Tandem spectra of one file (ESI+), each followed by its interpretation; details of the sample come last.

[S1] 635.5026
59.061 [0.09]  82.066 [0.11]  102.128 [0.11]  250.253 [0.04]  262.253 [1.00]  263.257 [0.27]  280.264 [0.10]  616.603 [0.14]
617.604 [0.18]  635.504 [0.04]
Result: Ion formula C37H72KO5+; adduct and structure open. Another ion of the same compound would help confirm this. Some main peaks are unassigned, so the spectrum may be mixed. RT 11.5 min.

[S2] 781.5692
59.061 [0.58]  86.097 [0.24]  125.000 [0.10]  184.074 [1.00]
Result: Low-mass fragments fit 86.097 C5H12N+, 59.061 C2H7N2+. RT 9.0 min.

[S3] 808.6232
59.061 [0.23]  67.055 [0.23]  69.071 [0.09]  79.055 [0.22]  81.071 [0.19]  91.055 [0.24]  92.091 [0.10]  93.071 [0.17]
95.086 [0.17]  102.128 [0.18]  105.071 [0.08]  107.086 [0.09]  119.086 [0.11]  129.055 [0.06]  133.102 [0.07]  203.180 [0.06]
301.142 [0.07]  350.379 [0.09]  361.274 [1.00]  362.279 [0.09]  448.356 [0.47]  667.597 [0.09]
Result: Ion formula C47H87NO7P+; adduct and structure open. Likely class: Glycerophospholipids. (p = 0.93). RT 11.5 min.
Annotated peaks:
  67.055 C5H7+
  69.071 C5H9+
  79.055 C6H7+
  81.071 C6H9+
  91.055 C7H7+
  93.071 C7H9+
  95.086 C7H11+
  102.128 C6H16N+
  105.071 C8H9+
  107.086 C8H11+
  119.086 C9H11+
  129.055 C6H9O3+
  133.102 C10H13+
  203.180 C15H23+
  301.142 C11H26O7P+
  350.379 C24H48N+
  448.356 C24H51NO4P+

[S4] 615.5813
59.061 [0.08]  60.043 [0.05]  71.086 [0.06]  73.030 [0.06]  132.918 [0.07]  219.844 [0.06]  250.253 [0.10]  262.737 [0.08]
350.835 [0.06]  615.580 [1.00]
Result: Ion formula C38H76N2NaO2+; adduct and structure open. Another ion of the same compound would help confirm this. RT 11.4 min.

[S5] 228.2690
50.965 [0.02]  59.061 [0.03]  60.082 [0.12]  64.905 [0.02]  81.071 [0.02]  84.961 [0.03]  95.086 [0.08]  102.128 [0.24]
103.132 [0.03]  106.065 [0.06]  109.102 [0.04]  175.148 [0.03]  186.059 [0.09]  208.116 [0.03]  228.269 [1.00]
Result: Ion formula C15H34N+; adduct and structure open. RT 6.4 min.

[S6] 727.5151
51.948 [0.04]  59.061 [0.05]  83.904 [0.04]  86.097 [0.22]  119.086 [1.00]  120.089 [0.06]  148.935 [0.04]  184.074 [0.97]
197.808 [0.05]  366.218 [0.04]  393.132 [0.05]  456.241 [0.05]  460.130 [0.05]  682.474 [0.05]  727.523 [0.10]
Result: Low-mass fragments fit 119.086 C9H11+, 86.097 C5H12N+. RT 6.7 min.

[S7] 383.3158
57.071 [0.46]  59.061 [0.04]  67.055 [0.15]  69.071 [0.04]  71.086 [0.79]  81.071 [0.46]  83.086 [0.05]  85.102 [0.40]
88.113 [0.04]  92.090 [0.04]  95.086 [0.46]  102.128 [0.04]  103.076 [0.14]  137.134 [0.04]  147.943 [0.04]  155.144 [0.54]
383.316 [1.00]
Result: C23H43O4+; most likely C23H44O5 as [M+H-H2O]+. No structure assigned. Likely class: Glycerolipids. (p = 0.72). RT 7.6 min.
Annotated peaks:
  57.071 C4H9+
  67.055 C5H7+
  69.071 C5H9+
  71.086 C5H11+
  81.071 C6H9+
  83.086 C6H11+
  85.102 C6H13+
  95.086 C7H11+
  103.076 C5H11O2+
  137.134 C10H17+
  155.144 C10H19O+
  383.316 C23H43O4+ (precursor)

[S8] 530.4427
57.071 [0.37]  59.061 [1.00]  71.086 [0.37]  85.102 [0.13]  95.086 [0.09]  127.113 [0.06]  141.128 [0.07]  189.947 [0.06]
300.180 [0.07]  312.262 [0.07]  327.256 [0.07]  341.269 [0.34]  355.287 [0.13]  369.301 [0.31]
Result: Ion formula C30H60NO6+; adduct and structure open. Likely class: Glycerolipids. (p = 1.00). RT 6.9 min.
Annotated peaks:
  57.071 C4H9+
  71.086 C5H11+
  85.102 C6H13+
  95.086 C7H11+
  127.113 C8H15O+
  141.128 C9H17O+
  327.256 C19H35O4+
  341.269 C20H37O4+ (loss of C10H23NO2)
  355.287 C21H39O4+ (loss of C9H21NO2)
  369.301 C22H41O4+ (loss of C8H19NO2)

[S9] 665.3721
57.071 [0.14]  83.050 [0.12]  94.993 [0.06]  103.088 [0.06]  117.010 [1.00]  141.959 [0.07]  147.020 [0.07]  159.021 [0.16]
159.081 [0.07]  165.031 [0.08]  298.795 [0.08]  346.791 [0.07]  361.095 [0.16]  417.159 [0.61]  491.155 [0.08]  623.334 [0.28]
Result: Ranked ion formulas (unconfirmed): C33H46FN10O4+ 0.84. If C33H46FN10O4+: peaks explained: 159.081 C11H11O+, 159.021 C5H4FN2O3+, 117.010 C3H2FN2O2+, 103.088 C4H11N2O+, 83.050 C5H7O+, 57.071 C4H9+. RT 8.0 min.

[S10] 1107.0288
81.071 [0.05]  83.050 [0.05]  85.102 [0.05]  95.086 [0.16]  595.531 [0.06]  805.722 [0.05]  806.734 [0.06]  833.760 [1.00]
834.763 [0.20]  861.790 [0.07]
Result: Tentatively CCCCCCCCCCCCCCCCCC(=O)OC(CCCCCCCCCCC)CCCC(=O)OCC(COC(=O)CCCCCCCCCCCCCCC)OC(=O)CCCCCCCCCCCCCCC or a related isomer (C69H132O8, [M+NH4]+). (p = 0.51). RT 14.7 min.
Annotated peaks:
  81.071 C6H9+
  83.050 C5H7O+
  85.102 C6H13+
  95.086 C7H11+
  833.760 C53H101O6+

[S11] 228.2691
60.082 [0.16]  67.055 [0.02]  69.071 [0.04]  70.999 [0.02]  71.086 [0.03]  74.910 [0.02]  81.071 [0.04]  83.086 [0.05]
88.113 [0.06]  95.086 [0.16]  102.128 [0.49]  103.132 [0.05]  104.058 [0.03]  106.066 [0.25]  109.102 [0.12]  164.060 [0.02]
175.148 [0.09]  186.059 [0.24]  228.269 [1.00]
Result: Ion formula C15H34N+; adduct and structure open. RT 14.4 min.

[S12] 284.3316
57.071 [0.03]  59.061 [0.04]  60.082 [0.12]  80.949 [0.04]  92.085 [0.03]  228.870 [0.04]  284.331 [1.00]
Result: Ion formula C19H42N+; adduct and structure open. RT 12.2 min.

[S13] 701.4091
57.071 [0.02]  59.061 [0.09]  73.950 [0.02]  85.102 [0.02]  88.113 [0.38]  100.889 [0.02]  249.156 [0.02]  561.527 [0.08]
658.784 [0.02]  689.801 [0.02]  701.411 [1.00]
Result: Low-mass fragments fit 88.113 C5H14N+, 59.061 C2H7N2+. RT 9.5 min.

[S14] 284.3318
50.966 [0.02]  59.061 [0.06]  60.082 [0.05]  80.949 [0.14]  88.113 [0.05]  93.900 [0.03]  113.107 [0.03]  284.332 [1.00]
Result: Ion formula C19H42N+; adduct and structure open. RT 13.7 min.

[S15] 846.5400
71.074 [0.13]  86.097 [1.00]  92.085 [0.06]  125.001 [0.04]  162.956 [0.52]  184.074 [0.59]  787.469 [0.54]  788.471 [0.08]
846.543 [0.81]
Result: Losses from the precursor: C3H9N to 787.469. Low-mass fragments fit 86.097 C5H12N+. RT 7.8 min.

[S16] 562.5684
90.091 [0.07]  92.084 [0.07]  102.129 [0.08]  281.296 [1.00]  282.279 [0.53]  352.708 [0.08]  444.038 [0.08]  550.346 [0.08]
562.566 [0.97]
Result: Low-mass fragments fit 102.129 C6H16N+, 90.091 C4H12NO+. RT 6.6 min.

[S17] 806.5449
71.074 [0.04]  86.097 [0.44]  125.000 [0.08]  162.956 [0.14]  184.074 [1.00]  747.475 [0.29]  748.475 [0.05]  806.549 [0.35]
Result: Losses from the precursor: C3H9N to 747.475. Low-mass fragments fit 86.097 C5H12N+. RT 8.7 min.

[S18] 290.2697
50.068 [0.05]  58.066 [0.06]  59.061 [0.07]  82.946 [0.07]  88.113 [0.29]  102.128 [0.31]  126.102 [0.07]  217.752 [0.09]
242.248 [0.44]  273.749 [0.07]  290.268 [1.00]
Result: Ranked ion formulas (unconfirmed): C16H36NO3+ 0.72. If C16H36NO3+: main product ions: 242.248 C15H32NO+, 102.128 C6H16N+, 88.113 C5H14N+, 58.066 C3H8N+. RT 14.6 min.

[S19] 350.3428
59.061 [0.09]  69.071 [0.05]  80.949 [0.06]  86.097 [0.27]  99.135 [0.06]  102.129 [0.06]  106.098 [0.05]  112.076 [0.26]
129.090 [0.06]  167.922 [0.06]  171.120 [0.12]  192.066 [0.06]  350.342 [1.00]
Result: C23H44NO+; most likely C23H43NO as [M+H]+. No structure assigned. Likely class: Piperidines. (p = 0.87). RT 11.8 min.
Annotated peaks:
  69.071 C5H9+
  86.097 C5H12N+
  102.129 C6H16N+
  112.076 C6H10NO+
  350.342 C23H44NO+ (precursor)

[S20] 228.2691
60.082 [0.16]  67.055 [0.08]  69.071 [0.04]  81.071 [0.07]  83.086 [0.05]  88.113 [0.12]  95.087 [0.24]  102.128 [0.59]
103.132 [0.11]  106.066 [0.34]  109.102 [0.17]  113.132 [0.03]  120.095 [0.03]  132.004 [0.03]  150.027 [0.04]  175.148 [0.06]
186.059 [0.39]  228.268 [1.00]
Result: Ion formula C15H34N+; adduct and structure open. RT 15.1 min.

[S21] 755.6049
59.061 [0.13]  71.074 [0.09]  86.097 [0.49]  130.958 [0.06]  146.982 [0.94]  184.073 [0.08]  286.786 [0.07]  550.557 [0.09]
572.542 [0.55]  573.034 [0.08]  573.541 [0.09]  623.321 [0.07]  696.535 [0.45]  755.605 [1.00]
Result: C41H85N2NaO6P+; most likely C41H85N2O6P as [M+Na]+. No structure assigned. (p = 0.89). RT 9.8 min.
Annotated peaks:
  59.061 C2H7N2+
  86.097 C5H12N+
  146.982 C2H5NaO4P+
  550.557 C36H72NO2+
  696.535 C38H76NNaO6P+ (loss of C3H9N)
  755.605 C41H85N2NaO6P+ (precursor)

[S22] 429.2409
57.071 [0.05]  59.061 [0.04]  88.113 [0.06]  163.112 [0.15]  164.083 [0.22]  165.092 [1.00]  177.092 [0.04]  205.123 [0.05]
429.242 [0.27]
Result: C24H38KO4+; most likely C24H38O4 as [M+K]+. No structure assigned. (p = 0.70). RT 8.2 min.
Annotated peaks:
  57.071 C4H9+
  163.112 C11H15O+
  164.083 C10H12O2+•
  165.092 C10H13O2+
  177.092 C11H13O2+
  205.123 C13H17O2+
  429.242 C24H38KO4+ (precursor)
Structure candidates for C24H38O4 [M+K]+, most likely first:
  0.44 9'-Carboxy-alpha-chromanol, Cc1c(C)c2c(c(C)c1O)CCC(C)(CCCC(C)CCCC(C)C(=O)O)O2
  0.56 none of these

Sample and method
Organism: Homo sapiens
Run details: material: plasma; method: positive mode (ESI+); extract: chloroform/methanol (2:1)
Study: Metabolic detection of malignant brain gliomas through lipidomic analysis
Tags: Malignant brain gliomas, Lipidomics
